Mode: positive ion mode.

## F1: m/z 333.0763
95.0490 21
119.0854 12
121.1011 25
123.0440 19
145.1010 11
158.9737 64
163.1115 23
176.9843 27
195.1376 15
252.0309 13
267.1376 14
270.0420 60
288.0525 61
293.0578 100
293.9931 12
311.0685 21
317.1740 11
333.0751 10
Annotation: Reads as metal adduct ion. Observed at 318 s.

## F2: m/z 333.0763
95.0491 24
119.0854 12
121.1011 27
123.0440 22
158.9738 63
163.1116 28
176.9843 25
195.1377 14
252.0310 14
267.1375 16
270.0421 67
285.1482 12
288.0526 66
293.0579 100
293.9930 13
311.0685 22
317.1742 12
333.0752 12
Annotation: Reads as metal adduct ion. Observed at 317 s.

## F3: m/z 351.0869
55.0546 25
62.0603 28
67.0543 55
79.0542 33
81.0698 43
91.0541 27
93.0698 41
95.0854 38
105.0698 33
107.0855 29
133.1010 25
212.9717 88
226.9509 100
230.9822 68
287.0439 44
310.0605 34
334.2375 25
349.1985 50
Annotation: Best ion formula, uncertain: C20H15O6+. A better scan would help confirm this. Observed at 318 s.

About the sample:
MS platform: Q Exactive
Material: altertoxin II
Method: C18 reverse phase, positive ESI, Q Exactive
Run type: standard
Extract: ethyl acetate
Project: Chemical and Genetic Fungal Diversity
Keywords: LCMS, ALTERNARIA
